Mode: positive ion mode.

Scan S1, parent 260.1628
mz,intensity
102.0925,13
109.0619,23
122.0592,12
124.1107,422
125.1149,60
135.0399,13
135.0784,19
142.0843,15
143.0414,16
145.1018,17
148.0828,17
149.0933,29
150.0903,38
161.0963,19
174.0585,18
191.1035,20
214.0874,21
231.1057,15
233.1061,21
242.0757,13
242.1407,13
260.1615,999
Best ion formula, uncertain: C16H22NO2+. Retention time: 1.6 min. Collision energy 18.
Peak formulas, by exact mass: 260.1615: C16H22NO2+ (precursor); 150.0903: C9H12NO+; 135.0784: C9H11O+; 124.1107: C8H14N+

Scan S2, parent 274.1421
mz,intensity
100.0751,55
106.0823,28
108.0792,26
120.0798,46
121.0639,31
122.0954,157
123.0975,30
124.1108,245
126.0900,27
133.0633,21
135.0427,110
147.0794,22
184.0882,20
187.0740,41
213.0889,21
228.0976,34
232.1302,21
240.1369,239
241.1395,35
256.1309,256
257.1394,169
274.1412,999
Ion C16H20NO3+, likely [M+H]+ of C16H19NO3; structure open. Retention time: 1.5 min. Collision energy 19.
Peak formulas, by exact mass: 274.1412: C16H20NO3+ (precursor); 257.1394: C16H19NO2+•; 256.1309: C16H18NO2+ loss of H2O; 232.1302: C14H18NO2+ loss of C2H2O; 213.0889: C14H13O2+ loss of C2H7NO; 187.0740: C12H11O2+ loss of C4H9NO; 147.0794: C10H11O+; 135.0427: C8H7O2+; 133.0633: C9H9O+; 126.0900: C7H12NO+; 124.1108: C8H14N+; 122.0954: C8H12N+; 121.0639: C8H9O+; 120.0798: C8H10N+; 108.0792: C7H10N+; 100.0751: C5H10NO+
Structure candidates for C16H19NO3 [M+H]+, most likely first: 0.31 Cc1cccc2c1C(=O)C1C(CC[N+]3([O-])CCCC13)O2; 0.69 other

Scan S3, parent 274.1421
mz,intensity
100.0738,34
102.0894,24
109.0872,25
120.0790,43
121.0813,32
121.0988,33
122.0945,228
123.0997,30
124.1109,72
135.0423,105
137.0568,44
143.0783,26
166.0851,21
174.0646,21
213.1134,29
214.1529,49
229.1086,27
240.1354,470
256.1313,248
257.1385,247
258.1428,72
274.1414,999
Ion C16H20NO3+, likely [M+H]+ of C16H19NO3; structure open. Retention time: 1.7 min. Collision energy 19.
Peak formulas, by exact mass: 274.1414: C16H20NO3+ (precursor); 257.1385: C16H19NO2+•; 256.1313: C16H18NO2+ loss of H2O; 166.0851: C9H12NO2+; 135.0423: C8H7O2+; 124.1109: C8H14N+; 122.0945: C8H12N+; 120.0790: C8H10N+; 102.0894: C5H12NO+; 100.0738: C5H10NO+
Structure candidates for C16H19NO3 [M+H]+, most likely first: 0.31 Cc1cccc2c1C(=O)C1C(CC[N+]3([O-])CCCC13)O2; 0.69 other

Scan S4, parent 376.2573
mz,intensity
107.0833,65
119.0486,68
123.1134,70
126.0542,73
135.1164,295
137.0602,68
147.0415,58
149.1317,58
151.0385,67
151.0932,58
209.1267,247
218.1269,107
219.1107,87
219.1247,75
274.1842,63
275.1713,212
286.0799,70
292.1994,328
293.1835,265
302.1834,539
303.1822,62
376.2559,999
[M+H]+ of C21H33N3O3; best candidate, uncertain: CC(C)(C)C(=O)Nc1cc(NC(=O)C(C)(C)C)cc(NC(=O)C(C)(C)C)c1. This scan alone may not settle the call. Retention time: 1.6 min. Collision energy 28.
Peak formulas, by exact mass: 376.2559: C21H34N3O3+ (precursor); 302.1834: C17H24N3O2+ loss of C4H10O; 293.1835: C16H25N2O3+ loss of C5H9N; 292.1994: C16H26N3O2+ loss of C5H8O; 219.1107: C12H15N2O2+; 218.1269: C12H16N3O+; 209.1267: C11H17N2O2+; 149.1317: C11H17+; 147.0415: C7H5N3O+•; 135.1164: C10H15+; 126.0542: C6H8NO2+; 119.0486: C8H7O+
Structure candidates for C21H33N3O3 [M+H]+, most likely first: 0.65 CC(C)(C)C(=O)Nc1cc(NC(=O)C(C)(C)C)cc(NC(=O)C(C)(C)C)c1; 0.35 other

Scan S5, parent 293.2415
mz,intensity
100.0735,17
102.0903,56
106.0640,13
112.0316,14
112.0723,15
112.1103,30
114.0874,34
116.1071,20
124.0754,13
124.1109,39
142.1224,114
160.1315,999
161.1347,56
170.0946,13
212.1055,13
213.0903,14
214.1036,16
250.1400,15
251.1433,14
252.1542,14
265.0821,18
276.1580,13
[M+H]+ of C14H32N2O4; best candidate, uncertain: Edetol, CC(O)CN(CCN(CC(C)O)CC(C)O)CC(C)O. This scan alone may not settle the call. Retention time: 1.5 min. Collision energy 21.
Peak formulas, by exact mass: 160.1315: C8H18NO2+; 102.0903: C5H12NO+
Structure candidates for C14H32N2O4 [M+H]+, most likely first: 0.54 Edetol, CC(O)CN(CCN(CC(C)O)CC(C)O)CC(C)O; 0.46 other

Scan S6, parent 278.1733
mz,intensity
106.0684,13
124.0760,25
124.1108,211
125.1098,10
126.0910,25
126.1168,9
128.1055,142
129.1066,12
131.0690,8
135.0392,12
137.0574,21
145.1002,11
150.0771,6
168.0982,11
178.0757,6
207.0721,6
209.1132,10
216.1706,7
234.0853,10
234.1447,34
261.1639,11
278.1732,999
Best ion formula, uncertain: C16H24NO3+. This ion alone may not settle the call. Retention time: 1.6 min. Collision energy 20.
Peak formulas, by exact mass: 278.1732: C16H24NO3+ (precursor); 145.1002: C11H13+; 137.0574: C8H9O2+; 128.1055: C7H14NO+; 126.0910: C7H12NO+; 124.1108: C8H14N+

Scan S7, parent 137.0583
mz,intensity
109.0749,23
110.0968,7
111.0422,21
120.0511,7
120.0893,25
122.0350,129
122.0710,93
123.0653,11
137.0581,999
No confident formula. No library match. Retention time: 1.5 min. Collision energy 8.5.

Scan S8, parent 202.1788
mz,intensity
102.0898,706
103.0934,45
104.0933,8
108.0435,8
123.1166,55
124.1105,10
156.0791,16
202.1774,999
[M+H]+ of C11H23NO2, probably 4-Hydroxy-1-(2-hydroxyethyl)-2,2,6,6-tetramethylpiperidine, CC1(C)CC(O)CC(C)(C)N1CCO. Class: Piperidines. Retention time: 1.6 min. Collision energy 14.
Peak formulas, by exact mass: 202.1774: C11H24NO2+ (precursor); 123.1166: C9H15+ loss of C2H9NO2; 102.0898: C5H12NO+
Structure candidates for C11H23NO2 [M+H]+, most likely first: 0.71 4-Hydroxy-1-(2-hydroxyethyl)-2,2,6,6-tetramethylpiperidine, CC1(C)CC(O)CC(C)(C)N1CCO; 0.03 1-(2-hydroxyethyl)-2,2,5,6-tetramethylpiperidin-4-ol, CC1C(O)CC(C)(C)N(CCO)C1C; 0.26 other

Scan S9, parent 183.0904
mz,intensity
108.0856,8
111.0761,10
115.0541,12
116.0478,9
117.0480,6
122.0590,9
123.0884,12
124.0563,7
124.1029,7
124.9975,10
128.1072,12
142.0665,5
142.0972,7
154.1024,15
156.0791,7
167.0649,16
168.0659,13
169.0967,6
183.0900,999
The ion is C12H11N2+. This scan alone may not settle the call. Retention time: 1.6 min. Collision energy 12.

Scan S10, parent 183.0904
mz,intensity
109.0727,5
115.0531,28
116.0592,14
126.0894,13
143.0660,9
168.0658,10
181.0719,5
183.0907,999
[M+H]+ of C12H10N2; best candidate, uncertain: Harman, Cc1nccc2c1[nH]c1ccccc12. Retention time: 1.4 min. Collision energy 12.

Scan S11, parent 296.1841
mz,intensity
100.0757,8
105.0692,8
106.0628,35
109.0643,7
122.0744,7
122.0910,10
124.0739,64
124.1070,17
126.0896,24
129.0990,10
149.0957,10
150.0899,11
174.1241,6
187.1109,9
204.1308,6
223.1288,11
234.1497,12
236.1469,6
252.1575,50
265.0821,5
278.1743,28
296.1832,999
Fragments with one fitting formula: 150.0899 C9H12NO+, 105.0692 C8H9+. No confident formula. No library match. Retention time: 1.8 min. Collision energy 21.

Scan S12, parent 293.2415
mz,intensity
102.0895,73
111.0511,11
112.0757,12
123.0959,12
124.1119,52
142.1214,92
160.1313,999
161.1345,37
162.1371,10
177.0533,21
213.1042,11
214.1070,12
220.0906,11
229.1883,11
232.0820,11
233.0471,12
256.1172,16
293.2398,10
[M+H]+ of C14H32N2O4; best candidate, uncertain: Edetol, CC(O)CN(CCN(CC(C)O)CC(C)O)CC(C)O. This scan alone may not settle the call. Retention time: 1.7 min. Collision energy 21.
Peak formulas, by exact mass: 293.2398: C14H33N2O4+ (precursor); 160.1313: C8H18NO2+; 142.1214: C8H16NO+; 102.0895: C5H12NO+
Structure candidates for C14H32N2O4 [M+H]+, most likely first: 0.57 Edetol, CC(O)CN(CCN(CC(C)O)CC(C)O)CC(C)O; 0.08 OCCCN(CCCO)CCN(CCCO)CCCO; 0.35 other

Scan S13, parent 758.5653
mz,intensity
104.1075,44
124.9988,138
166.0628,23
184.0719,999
Ion C42H81NO8P+, likely [M+H]+ of C42H80NO8P; structure open. Retention time: 1.4 min. Collision energy 58.
Peak formulas, by exact mass: 184.0719: C5H15NO4P+; 124.9988: C2H6O4P+

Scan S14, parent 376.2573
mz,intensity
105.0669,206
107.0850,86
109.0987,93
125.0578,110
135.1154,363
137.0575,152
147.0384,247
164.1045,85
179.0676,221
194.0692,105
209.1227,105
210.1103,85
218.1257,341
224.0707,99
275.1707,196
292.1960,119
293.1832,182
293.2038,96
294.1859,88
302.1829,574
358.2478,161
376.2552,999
[M+H]+ of C21H33N3O3; best candidate, uncertain: CC(C)(C)C(=O)Nc1cc(NC(=O)C(C)(C)C)cc(NC(=O)C(C)(C)C)c1. This scan alone may not settle the call. Retention time: 1.8 min. Collision energy 28.
Peak formulas, by exact mass: 376.2552: C21H34N3O3+ (precursor); 302.1829: C17H24N3O2+ loss of C4H10O; 293.1832: C16H25N2O3+ loss of C5H9N; 218.1257: C12H16N3O+; 210.1103: C11H16NO3+; 194.0692: C12H8N3+; 179.0676: C10H11O3+; 164.1045: C10H14NO+; 137.0575: C8H9O2+; 135.1154: C10H15+; 125.0578: C7H9O2+; 107.0850: C8H11+
Structure candidates for C21H33N3O3 [M+H]+, most likely first: 0.65 CC(C)(C)C(=O)Nc1cc(NC(=O)C(C)(C)C)cc(NC(=O)C(C)(C)C)c1; 0.35 other

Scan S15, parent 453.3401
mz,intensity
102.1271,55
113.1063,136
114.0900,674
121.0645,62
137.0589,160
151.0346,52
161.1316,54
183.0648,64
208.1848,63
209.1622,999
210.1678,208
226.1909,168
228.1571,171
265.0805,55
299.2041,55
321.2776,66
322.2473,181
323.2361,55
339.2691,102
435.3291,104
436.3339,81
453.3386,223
The ion is C24H45N4O4+. This scan alone may not settle the call. Retention time: 1.4 min. Collision energy 33.8.
Peak formulas, by exact mass: 453.3386: C24H45N4O4+ (precursor); 435.3291: C24H43N4O3+ loss of H2O; 322.2473: C20H34O3+•; 299.2041: C14H27N4O3+; 228.1571: C12H22NO3+; 209.1622: C12H21N2O+; 183.0648: C10H7N4+; 161.1316: C12H17+; 137.0589: C8H9O2+; 121.0645: C8H9O+; 114.0900: C6H12NO+; 113.1063: C6H13N2+; 102.1271: C6H16N+

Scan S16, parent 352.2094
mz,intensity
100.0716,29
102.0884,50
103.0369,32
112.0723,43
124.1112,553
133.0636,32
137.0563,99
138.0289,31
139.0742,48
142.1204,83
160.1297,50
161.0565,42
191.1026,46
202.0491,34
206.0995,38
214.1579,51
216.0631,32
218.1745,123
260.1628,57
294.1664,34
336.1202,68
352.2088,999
Best ion formula, uncertain: C19H30NO5+. Retention time: 1.7 min. Collision energy 26.
Peak formulas, by exact mass: 352.2088: C19H30NO5+ (precursor); 294.1664: C16H24NO4+ loss of C3H6O; 260.1628: C16H22NO2+ loss of C3H8O3; 214.1579: C15H20N+; 206.0995: C8H16NO5+; 142.1204: C8H16NO+; 139.0742: C8H11O2+; 133.0636: C9H9O+; 124.1112: C8H14N+

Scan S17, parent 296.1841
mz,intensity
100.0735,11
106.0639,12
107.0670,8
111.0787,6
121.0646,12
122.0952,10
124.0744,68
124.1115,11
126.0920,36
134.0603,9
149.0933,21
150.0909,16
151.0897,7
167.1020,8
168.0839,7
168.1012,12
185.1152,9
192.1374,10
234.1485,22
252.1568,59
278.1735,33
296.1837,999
Mass differences fit H2O to 278.1735. Fragments with one fitting formula: 124.0744 C7H10NO+, 122.0952 C8H12N+, 106.0639 C7H8N+. No confident formula. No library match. Retention time: 1.6 min. Collision energy 21.

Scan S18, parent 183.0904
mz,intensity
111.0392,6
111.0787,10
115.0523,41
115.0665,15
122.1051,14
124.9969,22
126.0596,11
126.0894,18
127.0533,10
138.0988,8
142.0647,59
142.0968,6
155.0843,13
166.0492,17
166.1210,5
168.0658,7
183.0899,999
The ion is C12H11N2+. Retention time: 1.7 min. Collision energy 12.

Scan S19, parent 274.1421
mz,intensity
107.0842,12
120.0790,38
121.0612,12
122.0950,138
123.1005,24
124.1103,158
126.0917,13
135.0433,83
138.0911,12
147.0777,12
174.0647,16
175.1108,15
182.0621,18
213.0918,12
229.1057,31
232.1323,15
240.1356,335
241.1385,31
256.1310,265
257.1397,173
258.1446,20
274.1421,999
Ion C16H20NO3+, likely [M+H]+ of C16H19NO3; structure open. Retention time: 1.3 min. Collision energy 19.
Peak formulas, by exact mass: 274.1421: C16H20NO3+ (precursor); 256.1310: C16H18NO2+ loss of H2O; 175.1108: C12H15O+ loss of C4H5NO2; 135.0433: C8H7O2+; 124.1103: C8H14N+; 122.0950: C8H12N+; 120.0790: C8H10N+
Structure candidates for C16H19NO3 [M+H]+, most likely first: 0.31 Cc1cccc2c1C(=O)C1C(CC[N+]3([O-])CCCC13)O2; 0.69 other

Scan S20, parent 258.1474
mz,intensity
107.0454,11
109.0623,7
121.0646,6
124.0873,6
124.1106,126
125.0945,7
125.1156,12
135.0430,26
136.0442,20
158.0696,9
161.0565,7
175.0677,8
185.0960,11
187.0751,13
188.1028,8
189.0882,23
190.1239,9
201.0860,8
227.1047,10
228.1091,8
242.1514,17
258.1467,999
Best ion formula, uncertain: C16H20NO2+. This scan alone may not settle the call. Retention time: 1.5 min. Collision energy 18.
Peak formulas, by exact mass: 258.1467: C16H20NO2+ (precursor); 227.1047: C15H15O2+ loss of CH5N; 189.0882: C12H13O2+ loss of C4H7N; 135.0430: C8H7O2+; 125.0945: C8H13O+; 124.1106: C8H14N+

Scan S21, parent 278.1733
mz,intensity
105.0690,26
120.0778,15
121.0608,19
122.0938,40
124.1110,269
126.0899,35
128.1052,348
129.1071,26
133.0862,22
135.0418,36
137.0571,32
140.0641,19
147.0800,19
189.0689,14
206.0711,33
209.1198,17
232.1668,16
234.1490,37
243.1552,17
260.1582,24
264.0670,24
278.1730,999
Best ion formula, uncertain: C16H24NO3+. This scan alone may not settle the call. Retention time: 1.7 min. Collision energy 20.
Peak formulas, by exact mass: 278.1730: C16H24NO3+ (precursor); 232.1668: C15H22NO+ loss of CH2O2; 135.0418: C8H7O2+; 128.1052: C7H14NO+; 126.0899: C7H12NO+; 124.1110: C8H14N+; 105.0690: C8H9+

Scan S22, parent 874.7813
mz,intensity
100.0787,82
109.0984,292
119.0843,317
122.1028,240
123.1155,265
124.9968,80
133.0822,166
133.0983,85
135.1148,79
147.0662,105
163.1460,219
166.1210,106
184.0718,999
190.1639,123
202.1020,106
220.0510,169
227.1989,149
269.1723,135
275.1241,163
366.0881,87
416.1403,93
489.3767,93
Fragments with one fitting formula: 166.1210 C10H16NO+, 163.1460 C12H19+, 123.1155 C9H15+, 119.0843 C9H11+. No confident formula. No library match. Retention time: 1.3 min. Collision energy 68.

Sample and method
Sample origin: Homo sapiens
Instrument: Agilent 6550 QTOF
Run details: clinical group: unexplained infertility; method: HILIC positive mode; material: follicular fluid; fertility status: UI; sample source: Follicular fluid
Study: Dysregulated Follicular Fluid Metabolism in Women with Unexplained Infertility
